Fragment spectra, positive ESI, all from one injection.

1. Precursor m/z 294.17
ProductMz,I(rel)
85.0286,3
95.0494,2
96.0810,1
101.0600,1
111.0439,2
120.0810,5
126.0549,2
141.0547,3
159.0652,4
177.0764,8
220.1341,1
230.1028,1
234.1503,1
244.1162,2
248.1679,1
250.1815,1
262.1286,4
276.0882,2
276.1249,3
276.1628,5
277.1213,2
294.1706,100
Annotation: Small ions: 159.0652 C7H11O4+, 141.0547 C7H9O3+, 126.0549 C6H8NO2+, 120.0810 C8H10N+, 111.0439 C6H7O2+, 101.0600 C5H9O2+, 96.0810 C6H10N+, 95.0494 C6H7O+, 85.0286 C4H5O2+. Possible markers: 120.0810 (phenylalanine immonium). No formula scored well. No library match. Retention time: 2.6 min.

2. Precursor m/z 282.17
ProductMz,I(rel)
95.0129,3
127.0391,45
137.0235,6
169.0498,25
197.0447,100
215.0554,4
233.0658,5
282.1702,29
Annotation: Small ions: 169.0498 C8H9O4+, 127.0391 C6H7O3+. No formula scored well. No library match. Retention time: 2.6 min.

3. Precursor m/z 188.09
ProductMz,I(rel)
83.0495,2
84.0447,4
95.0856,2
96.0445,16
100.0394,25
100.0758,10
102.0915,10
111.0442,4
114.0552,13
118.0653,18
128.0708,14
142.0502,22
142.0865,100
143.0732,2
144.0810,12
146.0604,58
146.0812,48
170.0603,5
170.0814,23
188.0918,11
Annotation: Small ions: 170.0814 C8H12NO3+, 146.0812 C6H12NO3+, 142.0502 C6H8NO3+, 128.0708 C6H10NO2+, 114.0552 C5H8NO2+, 102.0915 C5H12NO+, 100.0758 C5H10NO+, 100.0394 C4H6NO2+, 96.0445 C5H6NO+. No formula scored well. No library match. Retention time: 2.5 min.

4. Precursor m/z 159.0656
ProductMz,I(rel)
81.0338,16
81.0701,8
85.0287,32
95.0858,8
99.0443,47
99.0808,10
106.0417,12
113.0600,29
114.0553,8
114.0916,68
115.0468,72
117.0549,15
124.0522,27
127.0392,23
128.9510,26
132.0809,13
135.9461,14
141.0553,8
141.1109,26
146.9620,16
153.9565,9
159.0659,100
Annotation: Small ions: 141.0553 C7H9O3+, 127.0392 C6H7O3+, 117.0549 C5H9O3+, 114.0553 C5H8NO2+, 113.0600 C6H9O2+, 99.0808 C6H11O+, 99.0443 C5H7O2+, 85.0287 C4H5O2+, 81.0701 C6H9+, 81.0338 C5H5O+. No formula scored well. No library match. Retention time: 2.5 min.

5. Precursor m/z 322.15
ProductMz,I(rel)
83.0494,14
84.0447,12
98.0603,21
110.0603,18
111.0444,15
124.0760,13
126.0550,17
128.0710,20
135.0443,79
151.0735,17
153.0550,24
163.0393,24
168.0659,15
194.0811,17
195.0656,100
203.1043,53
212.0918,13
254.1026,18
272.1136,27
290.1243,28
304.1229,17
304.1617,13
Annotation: Small ions: 128.0710 C6H10NO2+, 126.0550 C6H8NO2+, 124.0760 C7H10NO+, 111.0444 C6H7O2+, 110.0603 C6H8NO+, 98.0603 C5H8NO+, 84.0447 C4H6NO+, 83.0494 C5H7O+. No formula scored well. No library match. Retention time: 2.5 min.

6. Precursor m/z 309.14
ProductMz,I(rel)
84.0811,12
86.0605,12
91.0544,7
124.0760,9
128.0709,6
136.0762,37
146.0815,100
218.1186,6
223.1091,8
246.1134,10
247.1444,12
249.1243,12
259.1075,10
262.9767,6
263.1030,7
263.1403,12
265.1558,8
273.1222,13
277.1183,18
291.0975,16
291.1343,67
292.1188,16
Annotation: Small ions: 146.0815 C6H12NO3+, 136.0762 C8H10NO+, 128.0709 C6H10NO2+, 124.0760 C7H10NO+, 91.0544 C7H7+, 86.0605 C4H8NO+, 84.0811 C5H10N+. Possible markers: 136.0762 (tyrosine immonium). No formula scored well. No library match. Retention time: 2.6 min.

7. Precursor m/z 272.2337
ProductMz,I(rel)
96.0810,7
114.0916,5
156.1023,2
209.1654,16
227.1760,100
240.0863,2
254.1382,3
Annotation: Small ions: 96.0810 C6H10N+. No formula scored well. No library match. Retention time: 2.5 min.

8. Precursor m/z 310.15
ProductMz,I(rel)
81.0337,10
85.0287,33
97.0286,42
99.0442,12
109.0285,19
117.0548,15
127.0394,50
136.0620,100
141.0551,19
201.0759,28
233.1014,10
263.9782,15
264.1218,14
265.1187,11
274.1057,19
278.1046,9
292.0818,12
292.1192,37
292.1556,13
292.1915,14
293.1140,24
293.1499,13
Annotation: Small ions: 136.0620 C5H6N5+, 117.0548 C5H9O3+, 109.0285 C6H5O2+, 99.0442 C5H7O2+, 97.0286 C5H5O2+, 85.0287 C4H5O2+, 81.0337 C5H5O+. Possible markers: 136.0620 (protonated adenine). No formula scored well. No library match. Retention time: 2.5 min.

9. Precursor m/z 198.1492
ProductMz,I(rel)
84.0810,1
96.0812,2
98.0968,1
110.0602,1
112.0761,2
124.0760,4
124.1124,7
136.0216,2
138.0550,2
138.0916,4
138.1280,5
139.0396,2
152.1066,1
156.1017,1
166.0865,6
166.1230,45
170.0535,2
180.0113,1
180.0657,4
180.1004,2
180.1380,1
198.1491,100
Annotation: Small ions: 166.1230 C10H16NO+, 138.1280 C9H16N+, 138.0916 C8H12NO+, 124.1124 C8H14N+, 124.0760 C7H10NO+. No formula scored well. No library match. Retention time: 2.5 min.

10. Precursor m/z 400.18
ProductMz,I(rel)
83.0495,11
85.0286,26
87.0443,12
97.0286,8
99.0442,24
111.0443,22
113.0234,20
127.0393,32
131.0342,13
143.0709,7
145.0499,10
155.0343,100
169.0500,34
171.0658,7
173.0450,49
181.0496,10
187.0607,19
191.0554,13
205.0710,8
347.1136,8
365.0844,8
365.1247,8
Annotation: Small ions: 173.0450 C7H9O5+, 171.0658 C8H11O4+, 169.0500 C8H9O4+, 155.0343 C7H7O4+, 145.0499 C6H9O4+, 143.0709 C7H11O3+, 131.0342 C5H7O4+, 127.0393 C6H7O3+, 113.0234 C5H5O3+, 111.0443 C6H7O2+, 99.0442 C5H7O2+, 97.0286 C5H5O2+, 87.0443 C4H7O2+, 85.0286 C4H5O2+, 83.0495 C5H7O+. No formula scored well. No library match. Retention time: 2.5 min.

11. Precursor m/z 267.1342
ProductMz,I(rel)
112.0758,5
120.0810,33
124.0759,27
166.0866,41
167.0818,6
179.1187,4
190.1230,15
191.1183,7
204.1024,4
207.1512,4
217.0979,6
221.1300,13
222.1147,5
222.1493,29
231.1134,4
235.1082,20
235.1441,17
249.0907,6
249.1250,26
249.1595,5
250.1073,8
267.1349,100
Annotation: Small ions: 167.0818 C8H11N2O2+, 166.0866 C9H12NO2+, 124.0759 C7H10NO+, 120.0810 C8H10N+, 112.0758 C6H10NO+. Possible markers: 120.0810 (phenylalanine immonium). No formula scored well. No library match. Retention time: 2.6 min.

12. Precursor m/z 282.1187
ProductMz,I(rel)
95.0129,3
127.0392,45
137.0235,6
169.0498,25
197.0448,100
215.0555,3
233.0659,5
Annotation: No formula scored well. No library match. Retention time: 2.6 min.

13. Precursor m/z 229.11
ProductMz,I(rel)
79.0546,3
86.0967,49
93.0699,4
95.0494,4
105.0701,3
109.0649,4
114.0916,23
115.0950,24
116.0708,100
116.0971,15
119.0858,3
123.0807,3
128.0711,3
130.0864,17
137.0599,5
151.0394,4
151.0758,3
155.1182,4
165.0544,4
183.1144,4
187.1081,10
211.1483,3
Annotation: Small ions: 114.0916 C6H12NO+, 86.0967 C5H12N+. Possible markers: 86.0967 (leucine or isoleucine immonium). No formula scored well. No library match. Retention time: 2.6 min.

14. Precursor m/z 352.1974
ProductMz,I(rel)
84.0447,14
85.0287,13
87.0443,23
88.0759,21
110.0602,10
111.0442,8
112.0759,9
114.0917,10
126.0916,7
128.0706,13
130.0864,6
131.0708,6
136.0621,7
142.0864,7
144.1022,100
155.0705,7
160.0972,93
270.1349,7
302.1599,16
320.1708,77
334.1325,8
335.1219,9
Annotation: Small ions: 160.0972 C7H14NO3+, 144.1022 C7H14NO2+, 142.0864 C7H12NO2+, 136.0621 C5H6N5+, 131.0708 C6H11O3+, 130.0864 C6H12NO2+, 128.0706 C6H10NO2+, 126.0916 C7H12NO+, 114.0917 C6H12NO+, 112.0759 C6H10NO+, 111.0442 C6H7O2+, 110.0602 C6H8NO+, 88.0759 C4H10NO+, 87.0443 C4H7O2+, 85.0287 C4H5O2+, 84.0447 C4H6NO+. No formula scored well. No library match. Retention time: 2.6 min.

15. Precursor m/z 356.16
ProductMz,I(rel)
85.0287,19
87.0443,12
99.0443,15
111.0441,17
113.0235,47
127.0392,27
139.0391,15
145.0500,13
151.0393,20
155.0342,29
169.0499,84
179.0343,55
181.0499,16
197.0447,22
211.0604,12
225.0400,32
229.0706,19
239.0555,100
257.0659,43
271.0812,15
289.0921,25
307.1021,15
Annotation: Small ions: 169.0499 C8H9O4+, 155.0342 C7H7O4+, 145.0500 C6H9O4+, 139.0391 C7H7O3+, 127.0392 C6H7O3+, 113.0235 C5H5O3+, 111.0441 C6H7O2+, 99.0443 C5H7O2+, 87.0443 C4H7O2+, 85.0287 C4H5O2+. No formula scored well. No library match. Retention time: 2.6 min.

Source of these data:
Source given for the study: environmental samples
Acquired on: Q Exactive
Extract: solid-phase extraction (PPL)
Material: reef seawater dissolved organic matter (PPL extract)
Setting: coral reef, Moorea
Project: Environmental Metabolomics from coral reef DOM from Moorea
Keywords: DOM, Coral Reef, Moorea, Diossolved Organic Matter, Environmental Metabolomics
